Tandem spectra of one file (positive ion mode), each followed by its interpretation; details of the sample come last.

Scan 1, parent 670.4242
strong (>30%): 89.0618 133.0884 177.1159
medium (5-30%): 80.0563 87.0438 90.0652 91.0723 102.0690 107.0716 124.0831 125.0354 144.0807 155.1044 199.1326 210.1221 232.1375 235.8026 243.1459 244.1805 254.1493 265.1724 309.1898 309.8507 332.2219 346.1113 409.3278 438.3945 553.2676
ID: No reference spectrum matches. No formula scored well. By mass alone: 144.0807 C10H10N+, 87.0438 C4H7O2+. Observed at 4.1 min.

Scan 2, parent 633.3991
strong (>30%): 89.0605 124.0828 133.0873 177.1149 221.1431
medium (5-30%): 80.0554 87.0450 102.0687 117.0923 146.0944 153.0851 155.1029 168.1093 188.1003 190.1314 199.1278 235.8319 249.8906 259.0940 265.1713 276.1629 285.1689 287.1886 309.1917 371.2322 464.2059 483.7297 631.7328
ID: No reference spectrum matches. No formula scored well. By mass alone: 117.0923 C6H13O2+, 89.0605 C4H9O2+, 87.0450 C4H7O2+. Observed at 4.1 min.

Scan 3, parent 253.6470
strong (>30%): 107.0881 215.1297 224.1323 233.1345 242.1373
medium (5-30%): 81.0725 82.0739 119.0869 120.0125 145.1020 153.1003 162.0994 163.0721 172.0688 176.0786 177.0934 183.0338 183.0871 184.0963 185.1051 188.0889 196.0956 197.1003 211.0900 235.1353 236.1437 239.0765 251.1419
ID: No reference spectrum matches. No formula scored well. Observed at 3.9 min.

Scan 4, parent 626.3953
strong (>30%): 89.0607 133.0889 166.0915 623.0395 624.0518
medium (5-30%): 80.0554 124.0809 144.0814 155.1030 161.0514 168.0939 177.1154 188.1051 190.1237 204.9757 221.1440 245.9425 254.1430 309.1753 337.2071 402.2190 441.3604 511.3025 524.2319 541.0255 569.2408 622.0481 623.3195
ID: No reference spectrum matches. No formula scored well. By mass alone: 144.0814 C10H10N+, 89.0607 C4H9O2+. Observed at 4.1 min.

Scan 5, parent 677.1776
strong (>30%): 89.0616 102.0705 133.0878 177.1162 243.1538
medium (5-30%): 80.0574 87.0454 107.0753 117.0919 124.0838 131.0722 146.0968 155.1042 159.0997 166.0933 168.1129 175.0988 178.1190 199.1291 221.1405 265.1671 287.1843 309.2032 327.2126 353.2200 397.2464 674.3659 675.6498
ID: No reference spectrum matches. No formula scored well. By mass alone: 146.0968 C10H12N+, 117.0919 C6H13O2+. Observed at 4.1 min.

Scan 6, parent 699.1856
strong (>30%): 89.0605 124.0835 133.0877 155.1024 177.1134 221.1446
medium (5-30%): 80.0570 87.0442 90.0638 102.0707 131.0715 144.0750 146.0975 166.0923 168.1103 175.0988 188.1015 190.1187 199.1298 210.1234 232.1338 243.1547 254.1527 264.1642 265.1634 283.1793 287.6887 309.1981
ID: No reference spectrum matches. No formula scored well. By mass alone: 146.0975 C10H12N+, 89.0605 C4H9O2+, 87.0442 C4H7O2+. Observed at 4.2 min.

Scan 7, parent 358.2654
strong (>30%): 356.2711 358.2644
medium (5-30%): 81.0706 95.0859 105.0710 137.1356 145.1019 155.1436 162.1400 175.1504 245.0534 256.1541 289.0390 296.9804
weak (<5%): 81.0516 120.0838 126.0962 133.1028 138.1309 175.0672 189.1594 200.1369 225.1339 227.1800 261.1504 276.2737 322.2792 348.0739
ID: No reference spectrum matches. No formula scored well. By mass alone: 145.1019 C11H13+, 105.0710 C8H9+, 95.0859 C7H11+, 81.0706 C6H9+. Observed at 4.0 min.

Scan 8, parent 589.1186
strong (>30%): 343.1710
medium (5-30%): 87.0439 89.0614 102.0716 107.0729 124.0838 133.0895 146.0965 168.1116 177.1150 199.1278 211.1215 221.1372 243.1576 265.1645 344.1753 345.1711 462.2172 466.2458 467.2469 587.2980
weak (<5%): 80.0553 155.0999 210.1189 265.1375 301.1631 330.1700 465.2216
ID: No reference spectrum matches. No formula scored well. By mass alone: 146.0965 C10H12N+, 87.0439 C4H7O2+. Observed at 4.0 min.

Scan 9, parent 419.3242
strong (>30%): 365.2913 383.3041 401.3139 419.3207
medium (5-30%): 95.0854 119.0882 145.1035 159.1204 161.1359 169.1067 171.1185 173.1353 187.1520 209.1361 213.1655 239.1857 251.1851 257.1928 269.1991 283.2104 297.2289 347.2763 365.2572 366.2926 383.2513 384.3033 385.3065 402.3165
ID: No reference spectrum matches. No formula scored well. Losses from the precursor: H2O to 401.3139, 2 H2O to 383.3041, 3 H2O to 365.2913. By mass alone: 95.0854 C7H11+. Observed at 4.1 min.

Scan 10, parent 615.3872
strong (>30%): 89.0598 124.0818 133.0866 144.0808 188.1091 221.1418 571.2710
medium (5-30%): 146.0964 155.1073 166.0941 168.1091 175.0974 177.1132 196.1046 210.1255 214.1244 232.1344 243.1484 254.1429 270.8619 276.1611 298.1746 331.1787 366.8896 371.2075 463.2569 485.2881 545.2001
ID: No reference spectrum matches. No formula scored well. By mass alone: 146.0964 C10H12N+, 144.0808 C10H10N+, 89.0598 C4H9O2+. Observed at 4.1 min.

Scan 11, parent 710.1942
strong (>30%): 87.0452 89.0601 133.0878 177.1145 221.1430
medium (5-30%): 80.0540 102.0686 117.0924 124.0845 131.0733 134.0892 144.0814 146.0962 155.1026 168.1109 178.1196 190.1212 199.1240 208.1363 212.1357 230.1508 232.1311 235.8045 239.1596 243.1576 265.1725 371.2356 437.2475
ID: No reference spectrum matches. No formula scored well. By mass alone: 146.0962 C10H12N+, 144.0814 C10H10N+, 89.0601 C4H9O2+, 87.0452 C4H7O2+. Observed at 4.2 min.

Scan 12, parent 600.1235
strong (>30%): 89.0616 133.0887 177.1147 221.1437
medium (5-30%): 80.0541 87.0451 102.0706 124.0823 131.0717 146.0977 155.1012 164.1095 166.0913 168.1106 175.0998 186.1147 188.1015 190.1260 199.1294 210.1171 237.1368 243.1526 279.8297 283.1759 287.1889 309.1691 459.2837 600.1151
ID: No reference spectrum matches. No formula scored well. By mass alone: 146.0977 C10H12N+, 87.0451 C4H7O2+. Observed at 4.0 min.

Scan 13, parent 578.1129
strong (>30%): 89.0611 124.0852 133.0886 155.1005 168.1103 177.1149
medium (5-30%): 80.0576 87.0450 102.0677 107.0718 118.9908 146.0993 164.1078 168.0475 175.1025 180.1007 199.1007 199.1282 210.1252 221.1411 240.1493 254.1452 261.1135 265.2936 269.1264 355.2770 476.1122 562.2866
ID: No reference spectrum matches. No formula scored well. By mass alone: 164.1078 C10H14NO+, 87.0450 C4H7O2+. Observed at 4.0 min.

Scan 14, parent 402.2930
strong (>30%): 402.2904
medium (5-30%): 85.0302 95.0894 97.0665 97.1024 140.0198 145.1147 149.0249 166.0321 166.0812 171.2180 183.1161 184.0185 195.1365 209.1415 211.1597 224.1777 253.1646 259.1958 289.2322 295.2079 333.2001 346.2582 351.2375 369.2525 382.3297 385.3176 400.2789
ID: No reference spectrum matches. No formula scored well. By mass alone: 97.1024 C7H13+. Observed at 4.1 min.

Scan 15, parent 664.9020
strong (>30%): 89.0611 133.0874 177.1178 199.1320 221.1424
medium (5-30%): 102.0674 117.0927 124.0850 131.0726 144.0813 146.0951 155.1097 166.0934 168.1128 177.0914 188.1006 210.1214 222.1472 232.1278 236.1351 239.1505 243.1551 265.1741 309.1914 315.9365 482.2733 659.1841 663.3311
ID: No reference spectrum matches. No formula scored well. By mass alone: 144.0813 C10H10N+, 89.0611 C4H9O2+. Observed at 4.1 min.

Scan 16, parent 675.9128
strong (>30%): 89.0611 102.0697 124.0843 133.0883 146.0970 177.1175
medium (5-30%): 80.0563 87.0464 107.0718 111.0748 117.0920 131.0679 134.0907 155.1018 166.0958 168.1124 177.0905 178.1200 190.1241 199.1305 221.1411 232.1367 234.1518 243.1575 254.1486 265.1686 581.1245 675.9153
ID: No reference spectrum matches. No formula scored well. By mass alone: 146.0970 C10H12N+, 117.0920 C6H13O2+. Observed at 4.1 min.

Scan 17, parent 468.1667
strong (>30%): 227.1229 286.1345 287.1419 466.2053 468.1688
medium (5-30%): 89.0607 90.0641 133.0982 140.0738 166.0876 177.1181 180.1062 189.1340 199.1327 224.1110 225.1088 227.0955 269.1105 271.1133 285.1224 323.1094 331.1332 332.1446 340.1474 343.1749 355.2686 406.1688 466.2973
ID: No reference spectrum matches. No formula scored well. By mass alone: 166.0876 C9H12NO2+, 89.0607 C4H9O2+. Observed at 4.0 min.

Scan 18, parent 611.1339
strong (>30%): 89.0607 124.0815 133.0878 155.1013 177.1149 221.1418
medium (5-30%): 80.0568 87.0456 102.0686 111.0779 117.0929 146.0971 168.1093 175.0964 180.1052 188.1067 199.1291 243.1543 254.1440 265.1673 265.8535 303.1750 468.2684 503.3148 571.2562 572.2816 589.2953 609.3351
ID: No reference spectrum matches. No formula scored well. By mass alone: 146.0971 C10H12N+, 89.0607 C4H9O2+. Observed at 4.1 min.

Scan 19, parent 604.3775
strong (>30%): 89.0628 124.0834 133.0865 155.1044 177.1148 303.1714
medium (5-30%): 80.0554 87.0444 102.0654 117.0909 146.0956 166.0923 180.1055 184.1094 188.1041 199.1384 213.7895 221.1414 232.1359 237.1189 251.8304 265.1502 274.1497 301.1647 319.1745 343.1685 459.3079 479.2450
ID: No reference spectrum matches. No formula scored well. By mass alone: 102.0654 C3H8N3O+, 87.0444 C4H7O2+. Observed at 4.1 min.

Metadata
Organism: Homo sapiens
MS platform: impact
Material: feces
Time: day 18
Clinical group: healthy
Extract: ethanol-water (9:1)
Method: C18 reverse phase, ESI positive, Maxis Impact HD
Dataset: Malawi Legume Study
Keywords: Stool, metabolomics
MassIVE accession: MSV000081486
